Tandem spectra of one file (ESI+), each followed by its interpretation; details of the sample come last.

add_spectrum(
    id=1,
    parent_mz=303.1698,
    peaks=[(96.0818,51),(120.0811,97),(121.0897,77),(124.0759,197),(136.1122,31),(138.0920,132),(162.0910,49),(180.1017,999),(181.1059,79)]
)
Tentative composition C17H23N2O3+. Confidence 0.53. Observed at 3.6 min.
Peak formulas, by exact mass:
m/z 96.0818 C6H10N+
m/z 120.0811 C8H10N+ (loss of C9H13NO3)
m/z 124.0759 C7H10NO+ (loss of C10H13NO2)
m/z 138.0920 C8H12NO+ (loss of C9H11NO2)
m/z 162.0910 C10H12NO+ (loss of C7H11NO2)
m/z 180.1017 C10H14NO2+ (loss of C7H9NO)

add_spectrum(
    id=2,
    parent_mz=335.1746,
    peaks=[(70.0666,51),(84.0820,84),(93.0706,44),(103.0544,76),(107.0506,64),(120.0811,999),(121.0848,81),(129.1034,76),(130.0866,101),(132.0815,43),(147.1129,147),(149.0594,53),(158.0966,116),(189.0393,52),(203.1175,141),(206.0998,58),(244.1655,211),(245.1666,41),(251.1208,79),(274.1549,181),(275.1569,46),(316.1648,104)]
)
Tentative composition C18H27N2O2S+. Confidence 0.61. Observed at 3.5 min.
Peak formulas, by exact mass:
m/z 70.0666 C4H8N+
m/z 84.0820 C5H10N+
m/z 93.0706 C7H9+
m/z 103.0544 C8H7+
m/z 120.0811 C8H10N+
m/z 129.1034 C6H13N2O+
m/z 130.0866 C6H12NO2+
m/z 132.0815 C9H10N+
m/z 147.1129 C6H15N2O2+ (loss of C12H12S)
m/z 149.0594 C9H9O2+ (loss of C9H18N2S)
m/z 158.0966 C11H12N+ (loss of C7H15NO2S)
m/z 203.1175 C12H15N2O+ (loss of C6H12OS)
m/z 206.0998 C12H16NS+ (loss of C6H11NO2)
m/z 251.1208 C13H19N2OS+ (loss of C5H8O)

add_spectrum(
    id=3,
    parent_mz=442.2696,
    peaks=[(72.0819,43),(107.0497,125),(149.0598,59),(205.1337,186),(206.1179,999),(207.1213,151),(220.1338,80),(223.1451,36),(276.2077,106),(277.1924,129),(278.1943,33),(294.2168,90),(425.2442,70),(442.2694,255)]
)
Ion C25H36N3O4+, likely [M+H]+ of C25H35N3O4; structure open. Class: Phenols. Confidence 0.87. Observed at 3.3 min.
Chance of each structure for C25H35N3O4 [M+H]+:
NCCCCN(CCCNC(=O)CCc1ccc(O)cc1)C(=O)CCc1ccc(O)cc1 (in silico) (0.11)
O=C(CCc1ccc(O)cc1)NCCCCNCCCNC(=O)CCc1ccc(O)cc1 (in silico) (0.05)
other (0.84)
Peak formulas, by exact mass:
m/z 72.0819 C4H10N+
m/z 107.0497 C7H7O+
m/z 149.0598 C9H9O2+
m/z 205.1337 C12H17N2O+
m/z 206.1179 C12H16NO2+
m/z 220.1338 C13H18NO2+
m/z 276.2077 C16H26N3O+ (loss of C9H10O3)
m/z 294.2168 C16H28N3O2+ (loss of C9H8O2)
m/z 425.2442 C25H33N2O4+ (loss of NH3)
m/z 442.2694 C25H36N3O4+ precursor

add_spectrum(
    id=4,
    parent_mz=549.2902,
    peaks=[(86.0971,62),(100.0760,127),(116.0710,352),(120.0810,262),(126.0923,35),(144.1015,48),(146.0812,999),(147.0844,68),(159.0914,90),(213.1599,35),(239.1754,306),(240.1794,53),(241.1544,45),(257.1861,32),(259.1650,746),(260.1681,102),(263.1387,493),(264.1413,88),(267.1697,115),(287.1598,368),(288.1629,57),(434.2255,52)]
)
Fragments with one fitting formula: 116.0710 C5H10NO2+, 86.0971 C5H12N+. Formula: undetermined. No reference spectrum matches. Observed at 3.6 min.

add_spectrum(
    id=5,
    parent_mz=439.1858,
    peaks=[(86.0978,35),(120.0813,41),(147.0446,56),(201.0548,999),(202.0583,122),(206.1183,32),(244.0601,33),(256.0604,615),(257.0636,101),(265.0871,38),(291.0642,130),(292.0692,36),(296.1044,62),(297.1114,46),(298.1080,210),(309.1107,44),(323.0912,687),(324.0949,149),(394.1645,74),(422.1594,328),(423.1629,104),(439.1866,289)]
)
Ion C24H27N2O6+, likely [M+H]+ of C24H26N2O6; structure open. Confidence 0.85. Observed at 3.4 min.
Peak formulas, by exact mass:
m/z 120.0813 C8H10N+
m/z 147.0446 C9H7O2+
m/z 201.0548 C12H9O3+
m/z 256.0604 C14H10NO4+ (loss of C10H17NO2)
m/z 291.0642 C18H11O4+ (loss of C6H16N2O2)
m/z 296.1044 C21H14NO+ (loss of C3H13NO5)
m/z 297.1114 C18H17O4+ (loss of C6H10N2O2)
m/z 298.1080 C17H16NO4+ (loss of C7H11NO2)
m/z 323.0912 C19H15O5+ (loss of C5H12N2O)
m/z 394.1645 C23H24NO5+ (loss of CH3NO)
m/z 422.1594 C24H24NO6+ (loss of NH3)
m/z 439.1866 C24H27N2O6+ precursor

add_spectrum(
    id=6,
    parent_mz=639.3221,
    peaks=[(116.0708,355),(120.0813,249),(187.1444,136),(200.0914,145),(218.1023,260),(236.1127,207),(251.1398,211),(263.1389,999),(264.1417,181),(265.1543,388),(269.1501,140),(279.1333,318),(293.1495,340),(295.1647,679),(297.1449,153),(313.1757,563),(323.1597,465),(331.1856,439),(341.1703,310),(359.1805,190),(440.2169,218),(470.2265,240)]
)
Ion C30H47N4O11+, likely [M+H]+ of C30H46N4O11; structure open. A better scan would help confirm this. Confidence 0.82. Observed at 3.5 min.
Chance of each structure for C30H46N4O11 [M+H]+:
CC(C)CC(NC(=O)C(NCC(=O)C(O)C(O)C(O)CO)C(C)O)C(=O)NC(Cc1ccccc1)C(=O)N1CCCC1C(=O)O (in silico) (0.07)
CCC(C)C(NC(=O)C(NCC(=O)C(O)C(O)C(O)CO)C(C)O)C(=O)NC(Cc1ccccc1)C(=O)N1CCCC1C(=O)O (in silico) (0.07)
other (0.86)
Peak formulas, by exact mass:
m/z 116.0708 C5H10NO2+
m/z 120.0813 C8H10N+
m/z 187.1444 C9H19N2O2+
m/z 200.0914 C9H14NO4+
m/z 218.1023 C9H16NO5+
m/z 236.1127 C9H18NO6+
m/z 263.1389 C14H19N2O3+
m/z 265.1543 C14H21N2O3+
m/z 279.1333 C14H19N2O4+
m/z 295.1647 C15H23N2O4+

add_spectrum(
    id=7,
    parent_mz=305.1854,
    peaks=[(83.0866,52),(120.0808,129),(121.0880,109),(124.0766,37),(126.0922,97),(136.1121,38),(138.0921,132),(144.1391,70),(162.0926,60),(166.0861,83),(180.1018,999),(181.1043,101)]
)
Tentative composition C17H25N2O3+. A better scan would help confirm this. Confidence 0.78. Observed at 3.7 min.
Peak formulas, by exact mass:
m/z 83.0866 C6H11+
m/z 120.0808 C8H10N+ (loss of C9H15NO3)
m/z 126.0922 C7H12NO+ (loss of C10H13NO2)
m/z 138.0921 C8H12NO+ (loss of C9H13NO2)
m/z 144.1391 C8H18NO+ (loss of C9H7NO2)
m/z 162.0926 C10H12NO+ (loss of C7H13NO2)
m/z 166.0861 C9H12NO2+ (loss of C8H13NO)
m/z 180.1018 C10H14NO2+ (loss of C7H11NO)

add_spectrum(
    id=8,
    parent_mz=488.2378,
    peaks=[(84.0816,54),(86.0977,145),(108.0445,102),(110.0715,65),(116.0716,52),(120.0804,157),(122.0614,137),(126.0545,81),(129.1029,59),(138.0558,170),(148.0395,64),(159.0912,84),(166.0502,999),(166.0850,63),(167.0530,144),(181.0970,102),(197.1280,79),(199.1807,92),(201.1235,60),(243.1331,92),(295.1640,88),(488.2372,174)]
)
Fragments with one fitting formula: 116.0716 C5H10NO2+, 86.0977 C5H12N+, 84.0816 C5H10N+. Formula: undetermined. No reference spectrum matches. Observed at 3.7 min.

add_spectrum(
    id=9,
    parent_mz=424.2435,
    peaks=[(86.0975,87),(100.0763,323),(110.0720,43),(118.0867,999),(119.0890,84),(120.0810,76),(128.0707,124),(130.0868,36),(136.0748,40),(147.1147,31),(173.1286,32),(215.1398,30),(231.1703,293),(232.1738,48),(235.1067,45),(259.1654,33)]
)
Ion C21H34N3O6+, likely [M+H]+ of C21H33N3O6; structure open. Class: Carboxylic acids and derivatives. A better scan would help confirm this. Confidence 0.83. Observed at 3.3 min.
Peak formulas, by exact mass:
m/z 86.0975 C5H12N+
m/z 100.0763 C5H10NO+
m/z 110.0720 C5H8N3+
m/z 118.0867 C5H12NO2+
m/z 120.0810 C8H10N+
m/z 128.0707 C6H10NO2+
m/z 231.1703 C11H23N2O3+ (loss of C10H11NO3)
m/z 235.1067 C12H15N2O3+ (loss of C9H19NO3)

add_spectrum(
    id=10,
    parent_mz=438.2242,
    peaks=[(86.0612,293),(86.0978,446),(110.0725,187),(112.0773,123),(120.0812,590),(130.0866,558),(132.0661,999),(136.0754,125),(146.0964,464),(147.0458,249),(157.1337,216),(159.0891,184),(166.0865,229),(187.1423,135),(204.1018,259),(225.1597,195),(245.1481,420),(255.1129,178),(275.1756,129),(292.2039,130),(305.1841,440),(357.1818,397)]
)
Fragments with one fitting formula: 86.0978 C5H12N+, 86.0612 C4H8NO+. Formula: undetermined. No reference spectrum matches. Observed at 3.4 min.

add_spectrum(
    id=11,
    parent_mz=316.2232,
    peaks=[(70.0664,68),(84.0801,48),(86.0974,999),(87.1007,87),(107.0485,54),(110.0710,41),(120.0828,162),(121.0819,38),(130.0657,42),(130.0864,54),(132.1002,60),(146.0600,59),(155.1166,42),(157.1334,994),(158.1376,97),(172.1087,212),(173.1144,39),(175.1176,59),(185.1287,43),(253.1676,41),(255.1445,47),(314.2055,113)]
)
Tentative composition C15H30N3O4+. Confidence 0.82. Observed at 3.3 min.
Peak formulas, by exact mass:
m/z 70.0664 C4H8N+
m/z 84.0801 C5H10N+
m/z 86.0974 C5H12N+
m/z 107.0485 C7H7O+
m/z 110.0710 C5H8N3+
m/z 130.0657 C9H8N+ (loss of C6H22N2O4)
m/z 130.0864 C6H12NO2+ (loss of C9H18N2O2)
m/z 132.1002 C6H14NO2+ (loss of C9H16N2O2)
m/z 146.0600 C9H8NO+ (loss of C6H22N2O3)
m/z 155.1166 C8H15N2O+ (loss of C7H15NO3)
m/z 157.1334 C8H17N2O+ (loss of C7H13NO3)
m/z 172.1087 C7H14N3O2+ (loss of C8H16O2)
m/z 185.1287 C9H17N2O2+ (loss of C6H13NO2)

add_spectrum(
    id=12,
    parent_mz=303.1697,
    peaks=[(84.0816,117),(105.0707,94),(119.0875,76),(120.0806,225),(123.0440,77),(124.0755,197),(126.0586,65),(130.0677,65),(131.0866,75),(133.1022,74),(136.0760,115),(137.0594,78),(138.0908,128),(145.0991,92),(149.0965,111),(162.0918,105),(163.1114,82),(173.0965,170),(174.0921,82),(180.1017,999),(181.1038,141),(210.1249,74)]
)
Ion C17H23N2O3+, likely [M+H]+ of C17H22N2O3; structure open. A better scan would help confirm this. Confidence 0.74. Observed at 3.7 min.
Peak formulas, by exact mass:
m/z 84.0816 C5H10N+
m/z 105.0707 C8H9+ (loss of C9H14N2O3)
m/z 120.0806 C8H10N+ (loss of C9H13NO3)
m/z 123.0440 C7H7O2+ (loss of C10H16N2O)
m/z 124.0755 C7H10NO+ (loss of C10H13NO2)
m/z 131.0866 C10H11+ (loss of C7H12N2O3)
m/z 133.1022 C10H13+ (loss of C7H10N2O3)
m/z 136.0760 C8H10NO+ (loss of C9H13NO2)
m/z 137.0594 C8H9O2+ (loss of C9H14N2O)
m/z 138.0908 C8H12NO+ (loss of C9H11NO2)
m/z 145.0991 C11H13+ (loss of C6H10N2O3)
m/z 149.0965 C10H13O+ (loss of C7H10N2O2)
m/z 162.0918 C10H12NO+ (loss of C7H11NO2)
m/z 163.1114 C11H15O+ (loss of C6H8N2O2)
m/z 173.0965 C12H13O+ (loss of C5H10N2O2)
m/z 174.0921 C11H12NO+ (loss of C6H11NO2)
m/z 180.1017 C10H14NO2+ (loss of C7H9NO)

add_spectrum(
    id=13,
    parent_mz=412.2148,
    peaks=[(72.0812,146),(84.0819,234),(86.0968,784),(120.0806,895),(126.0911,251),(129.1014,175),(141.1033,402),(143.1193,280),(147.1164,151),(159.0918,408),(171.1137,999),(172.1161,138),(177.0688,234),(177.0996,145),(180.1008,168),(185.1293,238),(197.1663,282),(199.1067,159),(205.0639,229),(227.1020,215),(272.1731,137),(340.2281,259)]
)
Fragments with one fitting formula: 143.1193 C7H15N2O+, 86.0968 C5H12N+, 84.0819 C5H10N+, 72.0812 C4H10N+. Formula: undetermined. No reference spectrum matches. Observed at 3.5 min.

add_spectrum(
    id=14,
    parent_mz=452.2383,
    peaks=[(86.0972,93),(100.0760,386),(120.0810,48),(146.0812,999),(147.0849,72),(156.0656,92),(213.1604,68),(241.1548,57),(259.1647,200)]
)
Ion C22H34N3O7+, likely [M+H]+ of C22H33N3O7; structure open. Class: Carboxylic acids and derivatives. Confidence 0.89. Observed at 3.5 min.
Peak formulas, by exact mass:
m/z 86.0972 C5H12N+
m/z 100.0760 C5H10NO+
m/z 120.0810 C8H10N+
m/z 146.0812 C6H12NO3+
m/z 156.0656 C7H10NO3+
m/z 213.1604 C11H21N2O2+
m/z 241.1548 C12H21N2O3+
m/z 259.1647 C12H23N2O4+ (loss of C10H11NO3)

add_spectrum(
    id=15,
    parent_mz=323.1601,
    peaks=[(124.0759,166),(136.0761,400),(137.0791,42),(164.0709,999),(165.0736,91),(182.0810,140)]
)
Tentative composition C16H23N2O5+. Confidence 0.51. Observed at 3.3 min.
Peak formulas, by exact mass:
m/z 124.0759 C7H10NO+ (loss of C9H13NO4)
m/z 136.0761 C8H10NO+ (loss of C8H13NO4)
m/z 164.0709 C9H10NO2+ (loss of C7H13NO3)
m/z 182.0810 C9H12NO3+ (loss of C7H11NO2)

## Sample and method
Organism: Mus musculus
Mass spectrometer: maXis
Preparation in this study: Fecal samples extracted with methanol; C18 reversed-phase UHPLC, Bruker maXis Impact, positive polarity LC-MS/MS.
Extract: methanol
Method: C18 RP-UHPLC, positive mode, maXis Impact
Material: feces
Study: SEED Mouse Fecal
